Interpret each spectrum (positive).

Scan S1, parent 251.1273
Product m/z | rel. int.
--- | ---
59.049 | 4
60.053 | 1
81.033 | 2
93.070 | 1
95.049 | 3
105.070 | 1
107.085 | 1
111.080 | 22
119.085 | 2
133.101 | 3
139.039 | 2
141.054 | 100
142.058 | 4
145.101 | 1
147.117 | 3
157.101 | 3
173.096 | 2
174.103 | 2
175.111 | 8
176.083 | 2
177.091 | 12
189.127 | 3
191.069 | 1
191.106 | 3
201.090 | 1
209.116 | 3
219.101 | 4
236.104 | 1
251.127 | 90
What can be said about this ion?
Main product ions: 177.091 C11H13O2+, 141.054 C7H9O3+, 111.080 C7H11O+. C14H19O4+; most likely C14H18O4 as [M+H]+. No structure assigned. Confidence 0.90. Eluted at 294 s.

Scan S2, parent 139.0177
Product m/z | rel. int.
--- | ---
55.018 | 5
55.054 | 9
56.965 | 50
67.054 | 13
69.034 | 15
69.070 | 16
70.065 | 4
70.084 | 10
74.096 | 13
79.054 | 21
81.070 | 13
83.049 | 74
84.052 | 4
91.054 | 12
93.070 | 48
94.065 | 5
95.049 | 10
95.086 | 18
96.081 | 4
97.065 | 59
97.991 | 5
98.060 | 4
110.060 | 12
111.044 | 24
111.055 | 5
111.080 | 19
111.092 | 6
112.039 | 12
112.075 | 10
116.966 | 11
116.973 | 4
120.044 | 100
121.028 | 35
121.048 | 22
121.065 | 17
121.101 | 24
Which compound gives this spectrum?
Reads as calcium adduct ion (CaC4H7N2O+). A better scan would help confirm this. Confidence 0.77. Eluted at 297 s.

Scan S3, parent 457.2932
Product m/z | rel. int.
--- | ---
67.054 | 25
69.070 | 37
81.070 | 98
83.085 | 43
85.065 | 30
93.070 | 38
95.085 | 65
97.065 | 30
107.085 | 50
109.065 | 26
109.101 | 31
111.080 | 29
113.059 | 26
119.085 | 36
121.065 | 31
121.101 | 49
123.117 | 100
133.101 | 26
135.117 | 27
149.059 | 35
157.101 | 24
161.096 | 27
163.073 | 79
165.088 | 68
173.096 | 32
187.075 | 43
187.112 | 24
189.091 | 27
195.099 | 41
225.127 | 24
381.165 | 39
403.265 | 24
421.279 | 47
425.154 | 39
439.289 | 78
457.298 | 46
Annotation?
Best ion formula, uncertain: C28H41O5+. Confidence 0.75. Eluted at 295 s.

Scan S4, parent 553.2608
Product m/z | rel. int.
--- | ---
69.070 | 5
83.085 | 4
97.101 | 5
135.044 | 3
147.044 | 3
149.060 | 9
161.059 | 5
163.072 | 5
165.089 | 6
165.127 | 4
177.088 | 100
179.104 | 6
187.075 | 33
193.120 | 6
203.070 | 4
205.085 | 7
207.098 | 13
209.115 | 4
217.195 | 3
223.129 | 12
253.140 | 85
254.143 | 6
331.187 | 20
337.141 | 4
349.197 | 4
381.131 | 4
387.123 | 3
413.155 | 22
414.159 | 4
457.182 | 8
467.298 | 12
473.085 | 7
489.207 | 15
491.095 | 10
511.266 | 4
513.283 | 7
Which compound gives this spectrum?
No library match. Candidate ion formulas, none certain: C26H42NaO11+ (76% of fragment height). Small ions: 97.101 C7H13+. Eluted at 294 s.

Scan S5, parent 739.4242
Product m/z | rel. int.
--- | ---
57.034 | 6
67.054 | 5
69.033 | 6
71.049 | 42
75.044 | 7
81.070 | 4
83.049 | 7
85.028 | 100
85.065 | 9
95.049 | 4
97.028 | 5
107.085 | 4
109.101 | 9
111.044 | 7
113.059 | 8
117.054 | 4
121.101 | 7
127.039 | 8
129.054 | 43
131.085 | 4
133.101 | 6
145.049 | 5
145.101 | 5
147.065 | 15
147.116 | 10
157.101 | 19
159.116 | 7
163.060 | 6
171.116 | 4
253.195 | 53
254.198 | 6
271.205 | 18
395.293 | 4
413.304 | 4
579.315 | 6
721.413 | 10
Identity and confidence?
[M+H]+ of C39H62O13; a weak lead is CC1OC(OC2C(OC3CCC4(C)C(=CCC5C4CCC4(C)C5CC5OC6(CCC(CO)CO6)C(C)C54)C3)OC(CO)C(O)C2O)C(O)C(O)C1O or something close to it. Confidence 0.52. Eluted at 303 s.

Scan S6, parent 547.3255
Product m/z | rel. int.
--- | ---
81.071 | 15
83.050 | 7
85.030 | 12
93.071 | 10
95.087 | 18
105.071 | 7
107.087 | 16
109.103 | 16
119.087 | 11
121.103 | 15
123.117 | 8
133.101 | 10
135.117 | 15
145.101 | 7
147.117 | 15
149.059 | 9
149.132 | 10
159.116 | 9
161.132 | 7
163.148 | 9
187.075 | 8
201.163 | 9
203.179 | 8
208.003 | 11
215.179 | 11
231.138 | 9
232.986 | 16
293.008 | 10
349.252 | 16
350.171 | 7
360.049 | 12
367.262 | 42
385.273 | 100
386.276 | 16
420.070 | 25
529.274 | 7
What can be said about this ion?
Best ion formula, uncertain: C31H47O8+. A better scan would help confirm this. Confidence 0.70. Eluted at 295 s.

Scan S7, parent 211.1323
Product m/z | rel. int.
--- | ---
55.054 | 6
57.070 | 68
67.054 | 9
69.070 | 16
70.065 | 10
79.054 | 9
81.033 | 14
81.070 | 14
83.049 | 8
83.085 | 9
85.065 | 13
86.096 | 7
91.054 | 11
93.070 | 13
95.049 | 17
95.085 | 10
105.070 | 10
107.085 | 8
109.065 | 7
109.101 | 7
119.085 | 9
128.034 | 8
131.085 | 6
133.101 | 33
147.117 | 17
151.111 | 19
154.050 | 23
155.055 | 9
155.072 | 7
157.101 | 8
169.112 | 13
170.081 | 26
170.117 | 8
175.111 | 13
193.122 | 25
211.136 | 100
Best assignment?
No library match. No formula scored well. Precursor loses H2O to 193.122, 2 H2O to 175.111, C2H4O2 to 151.111, CH2O2 + H2O to 147.117. Small ions: 151.111 C10H15O+, 147.117 C11H15+, 133.101 C10H13+, 95.049 C6H7O+, 57.070 C4H9+. Eluted at 292 s.

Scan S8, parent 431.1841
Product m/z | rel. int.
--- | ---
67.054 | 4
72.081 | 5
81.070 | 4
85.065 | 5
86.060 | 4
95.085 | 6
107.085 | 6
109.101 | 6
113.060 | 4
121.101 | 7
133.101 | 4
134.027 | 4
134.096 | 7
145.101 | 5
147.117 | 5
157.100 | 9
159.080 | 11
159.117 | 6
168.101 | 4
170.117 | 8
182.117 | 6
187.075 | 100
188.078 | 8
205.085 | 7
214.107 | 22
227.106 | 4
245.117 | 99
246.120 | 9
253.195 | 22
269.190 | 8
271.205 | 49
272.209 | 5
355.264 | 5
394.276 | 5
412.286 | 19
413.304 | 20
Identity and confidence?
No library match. No formula scored well. Small ions: 170.117 C9H16NO2+, 134.096 C9H12N+, 121.101 C9H13+, 109.101 C8H13+, 95.085 C7H11+. Eluted at 297 s.

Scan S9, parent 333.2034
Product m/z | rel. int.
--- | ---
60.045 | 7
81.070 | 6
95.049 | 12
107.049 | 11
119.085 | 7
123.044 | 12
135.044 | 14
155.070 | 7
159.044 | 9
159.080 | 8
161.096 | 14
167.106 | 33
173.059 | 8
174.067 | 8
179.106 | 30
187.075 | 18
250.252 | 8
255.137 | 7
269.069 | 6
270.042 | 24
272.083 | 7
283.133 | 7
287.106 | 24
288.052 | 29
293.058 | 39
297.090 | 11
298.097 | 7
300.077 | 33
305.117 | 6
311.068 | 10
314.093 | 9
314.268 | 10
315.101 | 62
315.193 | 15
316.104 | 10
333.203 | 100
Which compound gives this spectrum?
Composition C18H30NaO4+; not identified further. A better scan would help confirm this. Eluted at 291 s.

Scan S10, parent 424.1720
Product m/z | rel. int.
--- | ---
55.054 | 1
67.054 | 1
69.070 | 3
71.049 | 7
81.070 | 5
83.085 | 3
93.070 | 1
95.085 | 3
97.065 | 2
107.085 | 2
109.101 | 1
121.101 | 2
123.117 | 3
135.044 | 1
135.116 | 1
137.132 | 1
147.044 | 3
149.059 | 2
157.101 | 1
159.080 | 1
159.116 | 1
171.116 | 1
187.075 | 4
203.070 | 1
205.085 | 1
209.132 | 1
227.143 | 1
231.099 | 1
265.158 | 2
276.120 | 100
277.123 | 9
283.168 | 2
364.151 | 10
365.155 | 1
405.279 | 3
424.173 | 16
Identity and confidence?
Best ion formula, uncertain: C22H27NNaO6+. A better scan would help confirm this. Confidence 0.79. Eluted at 299 s.

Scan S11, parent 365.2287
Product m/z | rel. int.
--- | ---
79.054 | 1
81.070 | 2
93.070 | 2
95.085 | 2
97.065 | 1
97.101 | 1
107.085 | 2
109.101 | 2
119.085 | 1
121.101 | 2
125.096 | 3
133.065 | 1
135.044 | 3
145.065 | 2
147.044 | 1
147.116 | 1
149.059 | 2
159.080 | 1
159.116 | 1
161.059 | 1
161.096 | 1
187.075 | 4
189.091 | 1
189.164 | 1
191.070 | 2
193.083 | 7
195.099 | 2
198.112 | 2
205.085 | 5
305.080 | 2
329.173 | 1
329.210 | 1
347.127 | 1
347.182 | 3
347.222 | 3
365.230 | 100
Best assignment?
C19H34NaO5+; most likely C19H34O5 as [M+Na]+. No structure assigned. Confidence 0.76. Eluted at 300 s.

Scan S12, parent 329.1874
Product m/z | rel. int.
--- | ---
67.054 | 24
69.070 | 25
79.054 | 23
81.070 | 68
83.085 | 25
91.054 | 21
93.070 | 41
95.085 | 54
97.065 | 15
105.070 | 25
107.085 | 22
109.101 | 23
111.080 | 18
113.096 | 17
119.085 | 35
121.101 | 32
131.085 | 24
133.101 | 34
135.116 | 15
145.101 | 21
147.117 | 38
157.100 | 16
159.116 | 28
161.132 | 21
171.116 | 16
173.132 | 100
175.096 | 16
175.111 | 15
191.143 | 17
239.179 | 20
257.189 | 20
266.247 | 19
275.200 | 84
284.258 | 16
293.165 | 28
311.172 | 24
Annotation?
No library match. No formula scored well. Small ions: 173.132 C13H17+, 147.117 C11H15+, 95.085 C7H11+, 93.070 C7H9+, 81.070 C6H9+. Eluted at 302 s.

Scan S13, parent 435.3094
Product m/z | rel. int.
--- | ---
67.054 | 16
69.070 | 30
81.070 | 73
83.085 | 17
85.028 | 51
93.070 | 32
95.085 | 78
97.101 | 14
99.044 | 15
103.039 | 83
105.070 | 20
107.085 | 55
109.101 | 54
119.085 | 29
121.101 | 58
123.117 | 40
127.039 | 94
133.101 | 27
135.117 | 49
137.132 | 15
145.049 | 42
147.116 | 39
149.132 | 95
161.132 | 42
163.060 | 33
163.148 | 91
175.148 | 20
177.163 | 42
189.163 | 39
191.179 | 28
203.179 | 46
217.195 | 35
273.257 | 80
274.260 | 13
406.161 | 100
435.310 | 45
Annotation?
Composition C26H43O5+; not identified further. Class: Prenol lipids. Confidence 0.95. Eluted at 298 s.

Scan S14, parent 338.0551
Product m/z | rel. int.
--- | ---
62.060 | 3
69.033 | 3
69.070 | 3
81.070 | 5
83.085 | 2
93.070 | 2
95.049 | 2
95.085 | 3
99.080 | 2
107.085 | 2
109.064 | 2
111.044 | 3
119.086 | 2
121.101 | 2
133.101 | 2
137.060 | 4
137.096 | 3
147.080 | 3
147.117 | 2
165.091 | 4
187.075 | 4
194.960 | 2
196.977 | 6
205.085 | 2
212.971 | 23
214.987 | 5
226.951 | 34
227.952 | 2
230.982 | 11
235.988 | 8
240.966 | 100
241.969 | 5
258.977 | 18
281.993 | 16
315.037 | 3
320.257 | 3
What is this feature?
Likely inorganic or metal-containing ion. Confidence 0.80. Eluted at 294 s.

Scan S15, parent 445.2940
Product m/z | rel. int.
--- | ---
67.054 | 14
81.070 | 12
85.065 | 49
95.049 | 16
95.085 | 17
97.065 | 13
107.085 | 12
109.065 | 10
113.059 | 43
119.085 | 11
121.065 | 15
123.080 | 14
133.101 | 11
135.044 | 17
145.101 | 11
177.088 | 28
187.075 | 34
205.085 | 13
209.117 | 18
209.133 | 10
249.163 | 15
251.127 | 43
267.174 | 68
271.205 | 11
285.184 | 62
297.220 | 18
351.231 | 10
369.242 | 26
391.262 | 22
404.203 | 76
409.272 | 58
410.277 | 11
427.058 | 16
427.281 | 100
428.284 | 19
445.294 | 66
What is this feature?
C27H41O5+; most likely C27H40O5 as [M+H]+. No structure assigned. Confidence 0.76. Eluted at 293 s.

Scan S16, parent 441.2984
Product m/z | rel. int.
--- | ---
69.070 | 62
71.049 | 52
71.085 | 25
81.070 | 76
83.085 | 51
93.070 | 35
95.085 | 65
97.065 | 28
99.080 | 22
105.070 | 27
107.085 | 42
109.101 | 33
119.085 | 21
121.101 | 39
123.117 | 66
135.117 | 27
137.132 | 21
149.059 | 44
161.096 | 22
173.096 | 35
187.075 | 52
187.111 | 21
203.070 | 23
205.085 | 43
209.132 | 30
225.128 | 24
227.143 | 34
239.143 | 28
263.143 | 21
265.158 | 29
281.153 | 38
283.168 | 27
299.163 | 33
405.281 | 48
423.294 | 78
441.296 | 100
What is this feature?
Fragment formulas: 123.117 C9H15+, 95.085 C7H11+, 81.070 C6H9+, 69.070 C5H9+. Composition C28H41O4+; not identified further. Confidence 0.99. Eluted at 299 s.

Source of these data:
Source: Alternaria
MS platform: Q Exactive
Sample metadata: method: C18 reverse phase, positive ESI, Q Exactive; time: 3 weeks; material: fungal culture extract; extract: ethyl acetate
Data set: Chemical and Genetic Fungal Diversity
Repository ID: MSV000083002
